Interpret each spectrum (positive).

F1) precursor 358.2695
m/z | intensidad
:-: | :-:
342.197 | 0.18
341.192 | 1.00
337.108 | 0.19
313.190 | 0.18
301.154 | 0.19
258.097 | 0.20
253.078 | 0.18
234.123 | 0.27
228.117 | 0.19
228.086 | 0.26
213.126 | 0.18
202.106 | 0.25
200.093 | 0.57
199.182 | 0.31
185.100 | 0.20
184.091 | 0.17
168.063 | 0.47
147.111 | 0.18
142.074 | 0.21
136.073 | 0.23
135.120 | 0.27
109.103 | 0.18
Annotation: Ion formula C18H36N3O4+; adduct and structure open. This scan alone may not settle the call. Much of the strong signal is not assigned to this ion. RT = 194 s

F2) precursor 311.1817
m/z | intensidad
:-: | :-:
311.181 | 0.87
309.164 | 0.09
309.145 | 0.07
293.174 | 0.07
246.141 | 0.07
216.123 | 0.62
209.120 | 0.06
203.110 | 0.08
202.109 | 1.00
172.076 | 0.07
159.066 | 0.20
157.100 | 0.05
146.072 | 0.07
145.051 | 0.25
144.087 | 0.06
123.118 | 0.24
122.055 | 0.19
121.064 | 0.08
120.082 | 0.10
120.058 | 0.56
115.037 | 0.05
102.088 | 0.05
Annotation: Low-mass fragments fit 123.118 C9H15+. Formula candidates: C12H27N2O7+, score 0.14. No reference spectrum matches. RT = 197 s

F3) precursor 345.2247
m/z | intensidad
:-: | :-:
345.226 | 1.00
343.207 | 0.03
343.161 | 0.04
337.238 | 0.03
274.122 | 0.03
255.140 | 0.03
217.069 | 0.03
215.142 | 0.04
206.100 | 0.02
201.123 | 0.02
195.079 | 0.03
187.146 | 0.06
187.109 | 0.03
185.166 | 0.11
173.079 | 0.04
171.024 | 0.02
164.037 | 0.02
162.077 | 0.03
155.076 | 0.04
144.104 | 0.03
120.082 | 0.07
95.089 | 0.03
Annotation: Low-mass fragments fit 120.082 C8H10N+. Possible markers: 120.082 (phenylalanine immonium). Formula: undetermined. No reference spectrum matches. RT = 180 s

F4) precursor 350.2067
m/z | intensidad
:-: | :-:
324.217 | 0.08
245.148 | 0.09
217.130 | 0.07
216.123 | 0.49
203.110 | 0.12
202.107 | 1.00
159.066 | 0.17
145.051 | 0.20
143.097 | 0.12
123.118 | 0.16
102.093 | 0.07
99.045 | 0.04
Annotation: Low-mass fragments fit 123.118 C9H15+. Formula candidates: C18H28N3O4+, score 0.27. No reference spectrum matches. RT = 184 s

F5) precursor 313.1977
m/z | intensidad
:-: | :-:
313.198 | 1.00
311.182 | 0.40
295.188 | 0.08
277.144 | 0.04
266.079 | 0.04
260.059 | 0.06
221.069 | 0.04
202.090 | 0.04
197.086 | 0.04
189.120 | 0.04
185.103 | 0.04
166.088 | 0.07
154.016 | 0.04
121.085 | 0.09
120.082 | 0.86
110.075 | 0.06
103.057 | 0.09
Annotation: Low-mass fragments fit 166.088 C9H12NO2+, 120.082 C8H10N+. Possible markers: 120.082 (phenylalanine immonium). Formula: undetermined. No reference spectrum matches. RT = 184 s

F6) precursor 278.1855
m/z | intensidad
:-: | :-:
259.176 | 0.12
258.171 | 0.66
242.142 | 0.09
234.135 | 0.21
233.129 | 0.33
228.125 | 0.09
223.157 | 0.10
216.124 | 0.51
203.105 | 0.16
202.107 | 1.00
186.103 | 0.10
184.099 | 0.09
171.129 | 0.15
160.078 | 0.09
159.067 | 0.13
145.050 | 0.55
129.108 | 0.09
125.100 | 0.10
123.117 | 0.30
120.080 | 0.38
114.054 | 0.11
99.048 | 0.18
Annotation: Precursor loses C2H7N to 233.129. Low-mass fragments fit 123.117 C9H15+. Formula: undetermined. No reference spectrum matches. RT = 177 s

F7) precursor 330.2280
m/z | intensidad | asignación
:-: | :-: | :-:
330.226 | 0.16 | precursor
237.136 | 0.06 | 
173.130 | 0.15 | 
142.125 | 0.15 | 
123.116 | 0.30 | 
120.083 | 0.05 | 
117.109 | 0.06 | 
116.108 | 1.00 | C6H14NO+
115.040 | 0.05 | C5H7O3+
110.074 | 0.09 | 
Annotation: Likely formula C17H31NO5 ([M+H]+, ion C17H32NO5+). This scan alone may not settle the call. RT = 167 s

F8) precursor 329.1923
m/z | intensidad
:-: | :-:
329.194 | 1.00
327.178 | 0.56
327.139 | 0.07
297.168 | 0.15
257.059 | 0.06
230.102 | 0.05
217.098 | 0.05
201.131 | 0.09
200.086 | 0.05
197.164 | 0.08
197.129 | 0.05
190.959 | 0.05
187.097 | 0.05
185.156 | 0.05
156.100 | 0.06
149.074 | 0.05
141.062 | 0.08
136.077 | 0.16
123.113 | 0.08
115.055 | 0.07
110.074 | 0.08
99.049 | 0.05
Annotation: Precursor loses CH4O to 297.168. Low-mass fragments fit 115.055 C9H7+. Formula: undetermined. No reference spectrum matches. RT = 156 s

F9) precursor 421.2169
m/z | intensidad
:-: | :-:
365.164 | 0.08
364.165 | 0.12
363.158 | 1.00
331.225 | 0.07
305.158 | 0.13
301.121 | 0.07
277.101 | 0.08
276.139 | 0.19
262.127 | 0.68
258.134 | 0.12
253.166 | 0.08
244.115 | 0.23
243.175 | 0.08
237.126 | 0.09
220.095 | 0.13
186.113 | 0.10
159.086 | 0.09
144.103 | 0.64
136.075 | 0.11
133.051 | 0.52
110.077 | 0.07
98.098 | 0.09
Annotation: Low-mass fragments fit 144.103 C7H14NO2+, 98.098 C6H12N+. Formula: undetermined. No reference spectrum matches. RT = 162 s

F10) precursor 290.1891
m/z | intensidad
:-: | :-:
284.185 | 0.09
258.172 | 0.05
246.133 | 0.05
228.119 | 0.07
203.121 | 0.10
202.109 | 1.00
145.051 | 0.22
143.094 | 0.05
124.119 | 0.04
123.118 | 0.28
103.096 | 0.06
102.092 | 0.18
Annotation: Low-mass fragments fit 123.118 C9H15+, 102.092 C5H12NO+. Formula: undetermined. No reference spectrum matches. RT = 191 s

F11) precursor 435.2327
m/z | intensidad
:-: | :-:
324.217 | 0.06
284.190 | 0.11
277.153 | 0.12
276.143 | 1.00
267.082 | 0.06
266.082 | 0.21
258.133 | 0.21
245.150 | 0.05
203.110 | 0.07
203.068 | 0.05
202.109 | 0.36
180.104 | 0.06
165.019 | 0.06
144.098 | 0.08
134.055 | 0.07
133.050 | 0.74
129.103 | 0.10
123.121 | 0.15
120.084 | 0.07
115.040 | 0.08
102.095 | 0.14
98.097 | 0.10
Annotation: Low-mass fragments fit 115.040 C5H7O3+, 98.097 C6H12N+. Formula: undetermined. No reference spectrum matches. RT = 183 s

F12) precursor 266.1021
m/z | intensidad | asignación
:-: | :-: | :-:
238.109 | 0.05 | C12H16NO4+ loss of CO
232.047 | 0.05 | 
221.099 | 0.18 | 
220.097 | 1.00 | C12H14NO3+ loss of CH2O2
191.070 | 0.06 | 
179.063 | 0.06 | 
178.052 | 0.28 | C9H8NO3+ loss of C4H8O2
177.049 | 0.05 | 
167.062 | 0.06 | 
166.050 | 0.22 | C8H8NO3+
164.032 | 0.20 | 
157.087 | 0.05 | C8H13O3+
155.091 | 0.06 | 
149.091 | 0.06 | 
149.018 | 0.05 | 
134.113 | 0.06 | 
123.044 | 0.11 | C7H7O2+
120.079 | 0.05 | 
119.091 | 0.05 | 
110.079 | 0.07 | 
99.047 | 0.05 | 
96.054 | 0.07 | 
Annotation: Likely formula C13H15NO5 ([M+H]+, ion C13H16NO5+). RT = 188 s

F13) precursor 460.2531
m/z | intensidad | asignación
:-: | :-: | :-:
460.252 | 0.14 | precursor
286.182 | 0.12 | 
272.143 | 0.05 | 
260.140 | 0.05 | 
247.138 | 0.09 | 
246.133 | 0.45 | C11H20NO5+
242.139 | 0.05 | C12H20NO4+
229.119 | 0.06 | 
217.124 | 0.15 | 
216.123 | 1.00 | C10H18NO4+
207.110 | 0.07 | 
201.128 | 0.10 | C14H17O+
198.074 | 0.07 | 
189.073 | 0.08 | 
173.129 | 0.07 | 
159.067 | 0.16 | 
145.050 | 0.09 | C6H9O4+
142.110 | 0.05 | 
136.075 | 0.05 | C8H10NO+
123.117 | 0.21 | C9H15+
116.071 | 0.11 | C5H10NO2+
115.039 | 0.05 | C5H7O3+
Annotation: Likely formula C22H37NO9 ([M+H]+, ion C22H38NO9+). This scan alone may not settle the call. RT = 176 s.
Possible structures for C22H37NO9 [M+H]+ (probability): COC(=O)CCC(=O)OC1CC(C)(C)N(CCOC(=O)CCC(=O)OCCO)C(C)(C)C1 (in silico), p=15%; something else, p=85%

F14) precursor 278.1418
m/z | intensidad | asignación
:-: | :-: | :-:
233.131 | 0.15 | 
215.110 | 0.10 | C11H19O2S+ loss of CH5NO2
203.123 | 0.10 | 
191.085 | 0.15 | 
169.104 | 0.19 | 
157.071 | 0.12 | 
152.038 | 1.00 | C4H10NO3S+
149.014 | 0.12 | 
145.047 | 0.09 | 
142.064 | 0.11 | 
135.012 | 0.51 | C4H7O3S+
134.029 | 0.16 | 
128.115 | 0.21 | 
127.111 | 0.16 | 
120.082 | 0.65 | C8H10N+
117.072 | 0.12 | 
117.004 | 0.19 | 
110.073 | 0.15 | 
109.100 | 0.15 | 
106.032 | 0.32 | C3H8NOS+
105.067 | 0.11 | 
102.057 | 0.15 | 
Annotation: Likely formula C12H23NO4S ([M+H]+, ion C12H24NO4S+). This scan alone may not settle the call. RT = 168 s.
Possible structures for C12H23NO4S [M+H]+ (probability): CCCCCCCC(=O)S(=O)CCC(N)C(=O)O (in silico), p=14%; something else, p=86%

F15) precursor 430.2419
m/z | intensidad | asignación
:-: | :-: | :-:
430.243 | 0.06 | precursor
242.141 | 0.08 | C12H20NO4+
217.126 | 0.09 | 
216.123 | 1.00 | C10H18NO4+
201.131 | 0.14 | 
173.130 | 0.08 | 
159.065 | 0.36 | C7H11O4+ (piece *CCOC(=O)CCC(=O)OC)
123.118 | 0.13 | C9H15+
115.041 | 0.07 | 
110.073 | 0.05 | 
Annotation: Likely COC(=O)CCC(=O)OCCN1C(C)(C)CC(OC(=O)CCC(=O)OC)CC1(C)C (C21H35NO8, [M+H]+). RT = 192 s.
Possible structures for C21H35NO8 [M+H]+ (probability): COC(=O)CCC(=O)OCCN1C(C)(C)CC(OC(=O)CCC(=O)OC)CC1(C)C, p=76%; something else, p=24%

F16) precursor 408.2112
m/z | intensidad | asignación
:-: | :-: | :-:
279.166 | 0.08 | 
265.051 | 0.12 | 
249.121 | 0.12 | 
234.110 | 0.11 | C8H16N3O5+
232.094 | 0.09 | C8H14N3O5+
231.105 | 0.08 | 
216.140 | 0.08 | 
215.138 | 1.00 | 
213.120 | 0.11 | 
198.132 | 0.08 | 
198.077 | 0.08 | C9H12NO4+
197.129 | 0.38 | C10H17N2O2+
194.048 | 0.11 | 
187.113 | 0.16 | C13H15O+
184.085 | 0.11 | C8H12N2O3+•
170.115 | 0.26 | 
166.085 | 0.32 | 
129.062 | 0.13 | 
121.085 | 0.08 | 
120.081 | 0.56 | C8H10N+
108.088 | 0.08 | 
102.055 | 0.17 | C4H8NO2+
Annotation: Ion formula C20H30N3O6+; adduct and structure open. RT = 182 s

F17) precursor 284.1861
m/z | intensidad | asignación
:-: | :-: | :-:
228.119 | 0.04 | 
203.109 | 0.07 | 
202.107 | 1.00 | C9H16NO4+ loss of C6H10
145.050 | 0.23 | C6H9O4+
123.117 | 0.15 | C9H15+
Annotation: Tentative composition C15H26NO4+. This scan alone may not settle the call. RT = 177 s

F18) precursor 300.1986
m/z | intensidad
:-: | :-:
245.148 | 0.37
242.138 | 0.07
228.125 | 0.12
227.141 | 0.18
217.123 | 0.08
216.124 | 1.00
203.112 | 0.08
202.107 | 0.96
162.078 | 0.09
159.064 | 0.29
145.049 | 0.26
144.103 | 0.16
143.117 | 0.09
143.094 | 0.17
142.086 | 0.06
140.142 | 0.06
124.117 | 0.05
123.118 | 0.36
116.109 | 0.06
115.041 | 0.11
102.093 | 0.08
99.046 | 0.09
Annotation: Low-mass fragments fit 123.118 C9H15+, 102.093 C5H12NO+. Formula: undetermined. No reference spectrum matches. RT = 166 s

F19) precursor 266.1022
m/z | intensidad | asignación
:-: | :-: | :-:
248.089 | 0.12 | 
220.098 | 0.11 | C12H14NO3+ loss of CH2O2
205.067 | 0.15 | 
204.066 | 1.00 | C11H10NO3+ loss of C2H6O2
192.066 | 0.12 | C10H10NO3+ loss of C3H6O2
178.050 | 0.47 | C9H8NO3+ loss of C4H8O2
176.073 | 0.07 | 
166.050 | 0.07 | C8H8NO3+
164.036 | 0.06 | C8H6NO3+
Annotation: Tentatively Meyeroguilline A, O=C(O)CCCCN1Cc2c(O)cc(O)cc2C1=O (C13H15NO5, [M+H]+). RT = 161 s.
Possible structures for C13H15NO5 [M+H]+ (probability): Meyeroguilline A, O=C(O)CCCCN1Cc2c(O)cc(O)cc2C1=O, p=67%; something else, p=33%

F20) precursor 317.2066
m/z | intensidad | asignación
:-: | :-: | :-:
262.057 | 0.05 | 
260.056 | 0.10 | 
170.061 | 0.13 | C11H8NO+
160.101 | 0.04 | 
159.118 | 0.14 | C12H15+
159.092 | 0.59 | C10H11N2+
158.119 | 1.00 | C8H16NO2+
144.083 | 0.15 | 
142.067 | 0.06 | 
141.101 | 0.04 | 
132.081 | 0.22 | C9H10N+
130.066 | 0.07 | C9H8N+
120.082 | 0.05 | 
98.098 | 0.07 | 
Annotation: Likely formula C15H28N2O5 ([M+H]+, ion C15H29N2O5+). RT = 188 s

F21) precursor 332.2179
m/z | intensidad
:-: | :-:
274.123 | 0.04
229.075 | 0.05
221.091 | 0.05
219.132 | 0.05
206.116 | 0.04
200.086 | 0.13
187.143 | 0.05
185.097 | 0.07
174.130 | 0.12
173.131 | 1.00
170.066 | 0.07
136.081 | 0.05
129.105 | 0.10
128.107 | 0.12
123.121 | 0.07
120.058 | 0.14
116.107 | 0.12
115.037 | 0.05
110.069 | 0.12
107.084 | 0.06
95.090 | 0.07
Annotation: Tentative composition C15H30N3O5+. Much of the strong signal is not assigned to this ion. RT = 171 s

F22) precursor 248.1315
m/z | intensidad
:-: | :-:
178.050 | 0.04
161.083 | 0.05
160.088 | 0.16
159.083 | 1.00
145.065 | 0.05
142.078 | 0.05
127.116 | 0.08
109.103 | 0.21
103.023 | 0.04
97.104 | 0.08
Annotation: Tentative composition C11H22NO3S+. This scan alone may not settle the call. RT = 190 s

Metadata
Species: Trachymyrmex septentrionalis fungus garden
MS platform: maXis
Sample metadata: extract: dichloromethane:methanol 2:1; method: C18 reversed phase, ESI positive, maXis Q-TOF; material: fungus garden
Study: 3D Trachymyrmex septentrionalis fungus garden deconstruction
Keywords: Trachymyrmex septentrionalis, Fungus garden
